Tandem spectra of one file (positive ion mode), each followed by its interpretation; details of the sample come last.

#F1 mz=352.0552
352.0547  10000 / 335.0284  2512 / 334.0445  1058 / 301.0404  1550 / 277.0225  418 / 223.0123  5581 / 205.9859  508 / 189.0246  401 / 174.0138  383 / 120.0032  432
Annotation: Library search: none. Candidate ion formulas, none certain: C12H19ClN3O3S2+ 0.30. Neutral losses: NH3 to 335.0284, H2O to 334.0445, C5H7NO3 to 223.0123.

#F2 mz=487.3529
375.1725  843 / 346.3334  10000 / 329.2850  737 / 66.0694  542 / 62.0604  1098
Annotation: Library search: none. Candidate ion formulas, none certain: C29H47N2O4+ 0.40. Neutral losses: C2H8NO4P to 346.3334. Fragments with one fitting formula: 62.0604 C2H8NO+.

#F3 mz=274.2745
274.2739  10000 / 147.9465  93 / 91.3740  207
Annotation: Ion formula probably C16H36NO2+. A better scan would help confirm this.

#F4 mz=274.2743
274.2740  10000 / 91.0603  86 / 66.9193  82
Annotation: Ion formula probably C16H36NO2+. A better scan would help confirm this.

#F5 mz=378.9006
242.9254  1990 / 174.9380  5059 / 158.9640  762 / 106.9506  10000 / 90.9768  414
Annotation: Reads as inorganic or metal-containing ion. Estimated probability 0.80.

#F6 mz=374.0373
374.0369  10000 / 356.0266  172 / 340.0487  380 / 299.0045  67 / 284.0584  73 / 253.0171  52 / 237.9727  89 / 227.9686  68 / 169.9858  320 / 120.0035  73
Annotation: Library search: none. Formula: undetermined. Neutral losses: H2O to 356.0266, H2S to 340.0487, C2H5NO2 to 299.0045.

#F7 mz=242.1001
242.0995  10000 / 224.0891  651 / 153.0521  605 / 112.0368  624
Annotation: [M+Na]+ of C9H17NO5, probably pantothenic acid, CC(C)(CO)C(O)C(=O)NCCC(=O)O. Estimated probability 0.85.
Possible structures for C9H17NO5 [M+Na]+ (probability): 85% pantothenic acid, CC(C)(CO)C(O)C(=O)NCCC(=O)O; 15% other
Fragment ions: 242.0995: C9H17NNaO5+ (precursor); 224.0891: C9H15NNaO4+ (H2O lost); 153.0521: C6H10NaO3+ (C3H7NO2 lost); 112.0368: C3H7NNaO2+

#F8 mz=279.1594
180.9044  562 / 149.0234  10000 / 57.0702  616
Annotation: Likely formula C16H22O4 ([M+H]+, ion C16H23O4+). Estimated probability 0.77.
Possible structures for C16H22O4 [M+H]+ (probability): 30% Dibutyl phthalate, CCCCOC(=O)c1ccccc1C(=O)OCCCC; 9% Diisobutyl phthalate, CC(C)COC(=O)c1ccccc1C(=O)OCC(C)C; 7% Octyl hydrogen phthalate, CCCCCCCCOC(=O)c1ccccc1C(=O)O; 54% other
Fragment ions: 149.0234: C8H5O3+; 57.0702: C4H9+

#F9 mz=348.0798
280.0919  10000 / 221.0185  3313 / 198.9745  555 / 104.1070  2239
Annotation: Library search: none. Candidate ion formulas, none certain: C13H15N3NaO7+ 0.14. Fragments with one fitting formula: 104.1070 C5H14NO+.

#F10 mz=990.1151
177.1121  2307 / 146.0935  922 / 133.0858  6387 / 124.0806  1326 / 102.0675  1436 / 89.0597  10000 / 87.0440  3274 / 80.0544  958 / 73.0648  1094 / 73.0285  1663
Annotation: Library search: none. Formula: undetermined. Fragments with one fitting formula: 133.0858 C6H13O3+, 89.0597 C4H9O2+, 87.0440 C4H7O2+, 73.0648 C4H9O+, 73.0285 C3H5O2+.

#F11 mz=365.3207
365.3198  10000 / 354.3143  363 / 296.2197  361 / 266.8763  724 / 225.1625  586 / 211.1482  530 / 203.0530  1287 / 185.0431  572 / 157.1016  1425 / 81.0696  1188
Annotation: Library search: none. Formula: undetermined. Fragments with one fitting formula: 157.1016 C12H13+, 81.0696 C6H9+.

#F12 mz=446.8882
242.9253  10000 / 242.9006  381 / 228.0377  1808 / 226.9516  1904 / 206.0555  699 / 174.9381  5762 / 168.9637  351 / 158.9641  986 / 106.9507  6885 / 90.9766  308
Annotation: Reads as inorganic or metal-containing ion. Estimated probability 0.80.

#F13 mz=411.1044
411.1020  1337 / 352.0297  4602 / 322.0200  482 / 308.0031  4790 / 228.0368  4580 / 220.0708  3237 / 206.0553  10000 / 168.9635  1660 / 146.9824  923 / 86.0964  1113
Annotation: Possibly a dimer of the ion at 206.0553. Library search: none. Formula: undetermined. Neutral losses: C3H9N to 352.0297. Fragments with one fitting formula: 86.0964 C5H12N+.

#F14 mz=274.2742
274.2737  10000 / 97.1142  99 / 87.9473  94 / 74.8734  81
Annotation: Ion formula probably C16H36NO2+.

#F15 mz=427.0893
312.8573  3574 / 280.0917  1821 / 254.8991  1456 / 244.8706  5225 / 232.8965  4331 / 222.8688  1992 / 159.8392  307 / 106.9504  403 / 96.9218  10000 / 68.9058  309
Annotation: Reads as inorganic or metal-containing ion. Estimated probability 0.80.

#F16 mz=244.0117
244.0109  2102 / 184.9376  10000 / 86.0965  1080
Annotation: Reads as inorganic or metal-containing ion. Estimated probability 0.80.

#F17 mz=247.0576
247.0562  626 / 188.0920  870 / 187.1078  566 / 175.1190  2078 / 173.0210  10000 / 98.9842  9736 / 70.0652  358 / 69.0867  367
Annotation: Tentatively glycero-3-phospho-(1'-glycerol), O=P(O)(OCC(O)CO)OCC(O)CO (C6H15O8P, [M+H]+). Estimated probability 0.59.
Possible structures for C6H15O8P [M+H]+ (probability): 59% glycero-3-phospho-(1'-glycerol), O=P(O)(OCC(O)CO)OCC(O)CO; 14% bis(1,3-dihydroxypropan-2-yl) hydrogen phosphate, O=P(O)(OC(CO)CO)OC(CO)CO; 7% O=P(O)(OCC(O)CO)OC(CO)CO; 20% other
Fragment ions: 247.0562: C6H16O8P+ (precursor); 173.0210: C3H10O6P+ (C3H6O2 lost); 98.9842: H4O4P+

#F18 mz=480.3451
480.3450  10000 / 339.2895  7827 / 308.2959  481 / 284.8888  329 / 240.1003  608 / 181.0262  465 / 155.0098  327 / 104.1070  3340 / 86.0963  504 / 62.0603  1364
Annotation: Likely formula C24H50NO6P ([M+H]+, ion C24H51NO6P+). Estimated probability 0.93.
Fragment ions: 480.3450: C24H51NO6P+ (precursor); 339.2895: C21H39O3+; 308.2959: C20H38NO+; 240.1003: C8H19NO5P+; 181.0262: C5H10O5P+; 155.0098: C3H8O5P+; 104.1070: C5H14NO+; 86.0963: C5H12N+; 62.0603: C2H8NO+

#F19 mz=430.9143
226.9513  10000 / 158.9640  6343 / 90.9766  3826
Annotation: Reads as inorganic or metal-containing ion. Estimated probability 0.80.

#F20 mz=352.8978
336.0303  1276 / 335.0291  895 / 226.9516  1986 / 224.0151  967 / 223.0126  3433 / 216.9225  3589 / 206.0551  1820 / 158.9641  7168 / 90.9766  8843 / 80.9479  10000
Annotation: Reads as inorganic or metal-containing ion. Estimated probability 0.80.

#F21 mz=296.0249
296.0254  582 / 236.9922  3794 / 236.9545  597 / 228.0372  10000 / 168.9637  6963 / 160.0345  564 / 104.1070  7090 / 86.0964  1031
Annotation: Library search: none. Formula: undetermined. Fragments with one fitting formula: 86.0964 C5H12N+.

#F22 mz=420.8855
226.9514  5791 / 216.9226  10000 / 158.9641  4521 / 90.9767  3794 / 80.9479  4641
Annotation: Reads as inorganic or metal-containing ion. Estimated probability 0.80.

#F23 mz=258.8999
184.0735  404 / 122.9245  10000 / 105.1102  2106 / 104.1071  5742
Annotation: Reads as salt cluster ion (C3H3O6Na2K2+). Estimated probability 0.97.

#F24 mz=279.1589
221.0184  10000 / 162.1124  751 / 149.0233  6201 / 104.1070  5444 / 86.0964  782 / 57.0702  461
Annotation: Ion formula probably C16H23O4+. Some main peaks are unassigned, so the spectrum may be mixed.

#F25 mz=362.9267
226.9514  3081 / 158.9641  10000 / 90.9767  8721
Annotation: Reads as salt cluster ion (C5H5O10Na6+). Estimated probability 0.94.

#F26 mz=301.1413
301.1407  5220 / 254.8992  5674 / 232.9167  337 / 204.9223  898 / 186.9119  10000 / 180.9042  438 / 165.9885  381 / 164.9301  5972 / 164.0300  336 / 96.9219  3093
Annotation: Ion formula probably C16H22NaO4+. This ion alone may not settle the call. Some main peaks are unassigned, so the spectrum may be mixed.

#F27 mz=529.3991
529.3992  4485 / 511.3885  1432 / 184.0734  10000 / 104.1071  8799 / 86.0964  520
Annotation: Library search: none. Candidate ion formulas, none certain: C32H53N2O4+ 0.61; C25H58N2O7P+ 0.36. Under C32H53N2O4+: peaks explained: 511.3885 C32H51N2O3+, 104.1071 C5H14NO+, 86.0964 C5H12N+. Neutral losses: H2O to 511.3885.

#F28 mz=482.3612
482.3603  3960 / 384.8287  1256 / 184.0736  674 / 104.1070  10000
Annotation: Likely formula C24H52NO6P ([M+H]+, ion C24H53NO6P+). Class: Glycerophospholipids. Estimated probability 0.92.
Fragment ions: 482.3603: C24H53NO6P+ (precursor); 184.0736: C5H15NO4P+; 104.1070: C5H14NO+

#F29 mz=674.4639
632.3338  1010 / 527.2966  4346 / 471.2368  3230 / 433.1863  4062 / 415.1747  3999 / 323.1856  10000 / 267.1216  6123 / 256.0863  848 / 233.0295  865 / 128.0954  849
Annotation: Ion formula probably C39H64NO8+.

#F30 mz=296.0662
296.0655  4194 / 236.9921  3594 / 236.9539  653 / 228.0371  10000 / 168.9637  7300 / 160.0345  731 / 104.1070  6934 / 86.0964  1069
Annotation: Ion formula C8H20KNO6P+; adduct and structure open. This ion alone may not settle the call. Some main peaks are unassigned, so the spectrum may be mixed.

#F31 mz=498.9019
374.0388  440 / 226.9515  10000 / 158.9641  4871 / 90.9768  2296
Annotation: Reads as salt cluster ion (C7H3O10F6Na6+). Estimated probability 0.96.

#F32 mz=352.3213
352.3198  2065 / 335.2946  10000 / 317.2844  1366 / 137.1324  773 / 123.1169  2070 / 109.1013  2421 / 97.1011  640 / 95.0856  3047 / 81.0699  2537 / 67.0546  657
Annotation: Likely formula C22H38O2 ([M+NH4]+, ion C22H42NO2+). Estimated probability 0.88.
Fragment ions: 352.3198: C22H42NO2+ (precursor); 335.2946: C22H39O2+ (NH3 lost); 317.2844: C22H37O+ (H2O + NH3 lost); 137.1324: C10H17+; 123.1169: C9H15+; 109.1013: C8H13+; 97.1011: C7H13+; 95.0856: C7H11+; 81.0699: C6H9+; 67.0546: C5H7+

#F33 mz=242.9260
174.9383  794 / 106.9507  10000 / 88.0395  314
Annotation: Reads as inorganic or metal-containing ion. Estimated probability 0.80.

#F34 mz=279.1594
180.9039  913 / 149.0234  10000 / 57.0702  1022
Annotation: [M+H]+ of C16H22O4; a weak lead is Dibutyl phthalate, CCCCOC(=O)c1ccccc1C(=O)OCCCC or something close to it. Class: Benzene and substituted derivatives. Estimated probability 0.52.
Possible structures for C16H22O4 [M+H]+ (probability): 41% Dibutyl phthalate, CCCCOC(=O)c1ccccc1C(=O)OCCCC; 6% Butyl isobutyl phthalate, CCCCOC(=O)c1ccccc1C(=O)OCC(C)C; 6% Octyl hydrogen phthalate, CCCCCCCCOC(=O)c1ccccc1C(=O)O; 4% Diisobutyl phthalate, CC(C)COC(=O)c1ccccc1C(=O)OCC(C)C; 4% MEHP, CCCCC(CC)COC(=O)c1ccccc1C(=O)O; 39% other
Fragment ions: 149.0234: C8H5O3+; 57.0702: C4H9+

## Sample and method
Species: Homo sapiens
Acquired on: Thermo Q Exactive Orbitrap
Preparation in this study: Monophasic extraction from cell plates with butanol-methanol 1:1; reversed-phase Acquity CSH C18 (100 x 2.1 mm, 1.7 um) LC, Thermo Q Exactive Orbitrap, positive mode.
Sample: extract: butanol-methanol 1:1; material: prostate cancer cells; strain: 22Rv1; genotype: THEM6 knockout 1 (CRISPR); chromatography: Reversed phase; Acquity CSH C18 (100 x 2.1mm, 1.7um)
Data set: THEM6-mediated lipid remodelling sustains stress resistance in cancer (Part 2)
